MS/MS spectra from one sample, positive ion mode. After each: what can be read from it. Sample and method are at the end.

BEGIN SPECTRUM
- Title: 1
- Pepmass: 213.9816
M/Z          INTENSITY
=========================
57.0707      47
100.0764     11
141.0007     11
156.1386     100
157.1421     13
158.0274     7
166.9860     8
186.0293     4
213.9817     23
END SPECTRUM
Best ion formula, uncertain: C8H8NS3+. The call may need more than this one scan. Some main peaks are unassigned, so the spectrum may be mixed. RT 26.4 min.

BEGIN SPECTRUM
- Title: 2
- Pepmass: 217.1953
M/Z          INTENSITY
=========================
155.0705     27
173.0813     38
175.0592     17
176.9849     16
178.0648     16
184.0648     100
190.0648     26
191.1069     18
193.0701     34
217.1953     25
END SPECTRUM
Best ion formula, uncertain: C16H25+. The call may need more than this one scan. Some main peaks are unassigned, so the spectrum may be mixed. RT 26.4 min.

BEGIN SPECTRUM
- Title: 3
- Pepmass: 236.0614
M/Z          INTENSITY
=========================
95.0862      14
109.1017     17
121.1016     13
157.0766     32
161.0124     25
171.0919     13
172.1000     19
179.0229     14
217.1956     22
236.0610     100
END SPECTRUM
Low-mass fragments fit 157.0766 C10H9N2+. RT 26.4 min.

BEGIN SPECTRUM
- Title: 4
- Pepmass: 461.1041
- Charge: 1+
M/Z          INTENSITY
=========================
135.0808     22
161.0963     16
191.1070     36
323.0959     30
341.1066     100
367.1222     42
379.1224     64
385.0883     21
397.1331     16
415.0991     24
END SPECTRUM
Neutral losses: CH2O2 to 415.0991. RT 26.4 min.

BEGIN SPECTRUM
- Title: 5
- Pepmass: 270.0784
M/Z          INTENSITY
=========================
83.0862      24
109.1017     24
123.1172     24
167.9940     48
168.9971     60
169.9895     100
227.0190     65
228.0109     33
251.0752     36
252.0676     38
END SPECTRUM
Neutral losses: H2O to 252.0676. Low-mass fragments fit 123.1172 C9H15+, 109.1017 C8H13+, 83.0862 C6H11+. RT 26.4 min.

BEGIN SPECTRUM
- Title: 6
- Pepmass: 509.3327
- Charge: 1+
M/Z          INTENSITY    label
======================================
55.0551      36           C4H7+
57.0707      51           C4H9+
83.0862      31           C6H11+
89.0603      52           C4H9O2+
99.0447      53           C5H7O2+
101.0967     100          C6H13O+
117.0914     14           C6H13O2+
145.1223     7            C8H17O2+
159.0656     11           C7H11O4+
189.1492     9            C10H21O3+
END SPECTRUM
[M+H]+ of C25H48O10; a weak lead is bis[2-[2-(2-butoxyethoxy)ethoxy]ethyl] pentanedioate, CCCCOCCOCCOCCOC(=O)CCCC(=O)OCCOCCOCCOCCCC or something close to it. Likely class: Carboxylic acids and derivatives. RT 26.4 min.
Possible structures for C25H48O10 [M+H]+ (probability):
  bis[2-[2-(2-butoxyethoxy)ethoxy]ethyl] pentanedioate, CCCCOCCOCCOCCOC(=O)CCCC(=O)OCCOCCOCCOCCCC, p=0.31
  CCCCOCCOCCOCCOC(=O)CC(C)C(=O)OCCOCCOCCOCCCC (in silico), p=0.03
  none of these, p=0.66

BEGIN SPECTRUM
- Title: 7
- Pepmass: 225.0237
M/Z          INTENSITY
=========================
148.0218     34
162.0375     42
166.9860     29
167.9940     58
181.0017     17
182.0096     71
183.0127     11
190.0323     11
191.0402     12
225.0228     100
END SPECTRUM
Not annotated. RT 26.4 min.

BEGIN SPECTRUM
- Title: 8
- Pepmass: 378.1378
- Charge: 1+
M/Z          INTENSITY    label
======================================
160.0760     13           C10H10NO+
170.0966     10
171.1045     100
172.1079     11
174.0916     31
175.0989     8
203.0944     51           C12H13NO2+•
299.1518     8
363.1151     17           C18H21NO5S+•
378.1382     55           C19H24NO5S+ (precursor)
END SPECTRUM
Best ion formula, uncertain: C19H24NO5S+. RT 26.4 min.

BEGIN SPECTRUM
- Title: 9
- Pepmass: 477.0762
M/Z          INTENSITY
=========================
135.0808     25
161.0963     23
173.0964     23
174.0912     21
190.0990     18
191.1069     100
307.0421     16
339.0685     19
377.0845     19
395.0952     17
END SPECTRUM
Unknown. RT 26.4 min.

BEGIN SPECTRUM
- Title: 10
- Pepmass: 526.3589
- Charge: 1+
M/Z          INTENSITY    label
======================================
55.0551      24           C4H7+
57.0707      30           C4H9+
83.0862      27           C6H11+
89.0603      35           C4H9O2+
99.0446      22           C5H7O2+
101.0966     100          C6H13O+
117.0913     13           C6H13O2+
145.1226     12           C8H17O2+
189.1488     36           C10H21O3+
347.2065     11
END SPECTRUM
[M+NH4]+ of C25H48O10; a weak lead is bis[2-[2-(2-butoxyethoxy)ethoxy]ethyl] pentanedioate, CCCCOCCOCCOCCOC(=O)CCCC(=O)OCCOCCOCCOCCCC or something close to it. RT 26.4 min.
Possible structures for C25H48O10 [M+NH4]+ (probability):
  bis[2-[2-(2-butoxyethoxy)ethoxy]ethyl] pentanedioate, CCCCOCCOCCOCCOC(=O)CCCC(=O)OCCOCCOCCOCCCC, p=0.18
  CCCCOCCOCCOCCOC(=O)CCC(CCOCCOCCOCCCC)C(=O)O, p=0.03
  none of these, p=0.79

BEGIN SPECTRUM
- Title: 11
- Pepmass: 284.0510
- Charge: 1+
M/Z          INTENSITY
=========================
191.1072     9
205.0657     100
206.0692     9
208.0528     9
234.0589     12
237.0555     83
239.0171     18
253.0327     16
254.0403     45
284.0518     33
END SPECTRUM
Reads as metal adduct ion. RT 26.4 min.

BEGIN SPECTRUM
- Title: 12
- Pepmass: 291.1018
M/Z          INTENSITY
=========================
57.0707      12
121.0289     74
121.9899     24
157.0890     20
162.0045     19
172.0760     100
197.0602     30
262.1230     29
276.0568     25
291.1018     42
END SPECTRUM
Low-mass fragments fit 57.0707 C4H9+. RT 26.4 min.

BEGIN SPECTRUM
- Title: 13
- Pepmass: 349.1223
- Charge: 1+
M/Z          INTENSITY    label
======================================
57.0707      26           C4H9+
70.0659      50           C4H8N+
88.0222      99           C3H6NS+
170.0967     64
171.1045     24
172.0761     34           C11H10NO+
174.0917     100
186.0919     27           C12H12NO+
202.0865     24           C12H12NO2+
234.0588     37           C12H12NO2S+
END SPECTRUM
Tentatively CN(C)c1cccc2c(S(=O)(=O)N3CCCC3C(=O)O)cccc12 (C17H20N2O4S, [M+H]+). Likely class: Naphthalenes. RT 26.4 min.
Possible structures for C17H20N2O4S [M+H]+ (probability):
  CN(C)c1cccc2c(S(=O)(=O)N3CCCC3C(=O)O)cccc12, p=0.55
  none of these, p=0.45

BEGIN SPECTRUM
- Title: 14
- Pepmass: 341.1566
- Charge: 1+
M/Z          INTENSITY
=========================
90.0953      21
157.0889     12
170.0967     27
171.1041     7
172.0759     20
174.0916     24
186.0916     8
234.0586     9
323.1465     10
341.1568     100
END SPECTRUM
Neutral losses: H2O to 323.1465. RT 26.4 min.

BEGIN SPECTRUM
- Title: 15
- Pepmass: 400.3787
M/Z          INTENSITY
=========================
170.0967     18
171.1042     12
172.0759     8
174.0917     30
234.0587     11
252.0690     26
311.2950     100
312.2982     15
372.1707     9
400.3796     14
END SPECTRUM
Best ion formula, uncertain: C24H50NO3+. RT 26.4 min.

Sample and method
Source given for the study: environmental samples
Sample metadata: method: amino acid targeted analysis; material: fracking fluid
Dataset: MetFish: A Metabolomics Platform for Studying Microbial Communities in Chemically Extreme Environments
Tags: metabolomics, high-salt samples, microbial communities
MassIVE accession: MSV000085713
